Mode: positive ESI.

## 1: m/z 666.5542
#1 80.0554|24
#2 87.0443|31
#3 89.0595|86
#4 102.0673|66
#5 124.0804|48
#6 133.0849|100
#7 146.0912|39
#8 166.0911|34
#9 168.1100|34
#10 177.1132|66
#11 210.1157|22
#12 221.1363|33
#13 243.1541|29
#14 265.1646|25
Fragments with one fitting formula: 89.0595 C4H9O2+, 87.0443 C4H7O2+. Possible markers: 89.0595 (polyethylene glycol unit). No formula scored well. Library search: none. Retention 262 s.

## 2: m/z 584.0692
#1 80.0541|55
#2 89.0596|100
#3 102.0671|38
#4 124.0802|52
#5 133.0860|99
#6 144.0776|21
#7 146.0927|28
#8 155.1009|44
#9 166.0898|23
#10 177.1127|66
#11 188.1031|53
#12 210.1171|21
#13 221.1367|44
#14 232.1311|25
Fragments with one fitting formula: 89.0596 C4H9O2+. Possible markers: 89.0596 (polyethylene glycol unit). No formula scored well. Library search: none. Retention 263 s.

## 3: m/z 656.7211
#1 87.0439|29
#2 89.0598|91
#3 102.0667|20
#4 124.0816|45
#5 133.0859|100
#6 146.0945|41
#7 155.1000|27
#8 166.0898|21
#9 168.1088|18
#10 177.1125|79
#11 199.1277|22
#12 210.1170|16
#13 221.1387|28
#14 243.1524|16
Fragments with one fitting formula: 89.0598 C4H9O2+, 87.0439 C4H7O2+. Possible markers: 89.0598 (polyethylene glycol unit). No formula scored well. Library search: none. Retention 262 s.

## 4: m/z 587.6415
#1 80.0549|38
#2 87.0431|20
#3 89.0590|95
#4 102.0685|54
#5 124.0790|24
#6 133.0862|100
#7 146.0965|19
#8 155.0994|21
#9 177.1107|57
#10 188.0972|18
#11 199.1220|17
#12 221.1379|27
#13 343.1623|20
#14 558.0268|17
Fragments with one fitting formula: 146.0965 C10H12N+, 89.0590 C4H9O2+, 87.0431 C4H7O2+. Possible markers: 89.0590 (polyethylene glycol unit). No formula scored well. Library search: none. Retention 264 s.

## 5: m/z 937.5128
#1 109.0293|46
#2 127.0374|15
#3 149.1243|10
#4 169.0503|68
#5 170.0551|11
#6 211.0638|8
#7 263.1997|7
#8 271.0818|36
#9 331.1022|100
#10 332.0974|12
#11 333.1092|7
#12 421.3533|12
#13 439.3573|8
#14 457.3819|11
Ion C49H77O17+, likely [M+H]+ of C49H76O17; structure open. Class: Prenol lipids. This scan alone may not settle the call. Retention 351 s.
Annotated peaks: 109.0293 C6H5O2+ | 169.0503 C8H9O4+ | 263.1997 C17H27O2+ | 271.0818 C12H15O7+ | 331.1022 C14H19O9+ | 421.3533 C23H49O6+ | 439.3573 C30H47O2+ | 457.3819 C34H49+

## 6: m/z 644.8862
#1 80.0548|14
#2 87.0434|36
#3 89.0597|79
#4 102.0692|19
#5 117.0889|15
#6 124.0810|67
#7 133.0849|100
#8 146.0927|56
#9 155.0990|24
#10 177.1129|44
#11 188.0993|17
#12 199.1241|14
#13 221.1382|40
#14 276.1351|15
Fragments with one fitting formula: 89.0597 C4H9O2+, 87.0434 C4H7O2+. Possible markers: 89.0597 (polyethylene glycol unit). No formula scored well. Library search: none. Retention 262 s.

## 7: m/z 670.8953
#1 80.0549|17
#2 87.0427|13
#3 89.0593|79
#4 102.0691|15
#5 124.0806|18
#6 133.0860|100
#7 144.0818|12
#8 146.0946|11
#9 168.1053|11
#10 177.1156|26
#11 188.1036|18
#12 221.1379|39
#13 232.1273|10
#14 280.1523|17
Fragments with one fitting formula: 144.0818 C10H10N+, 89.0593 C4H9O2+. Possible markers: 89.0593 (polyethylene glycol unit). No formula scored well. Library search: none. Retention 262 s.

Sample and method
Species: Homo sapiens
Mass spectrometer: impact
Preparation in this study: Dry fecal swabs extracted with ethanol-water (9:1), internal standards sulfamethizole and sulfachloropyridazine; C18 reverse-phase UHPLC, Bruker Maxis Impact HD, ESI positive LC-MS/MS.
Run details: material: feces; extract: ethanol-water (9:1); method: C18 reverse phase, ESI positive, Maxis Impact HD; time: day 18; clinical group: healthy
Project: Malawi Legume Study
Tags: Stool, metabolomics
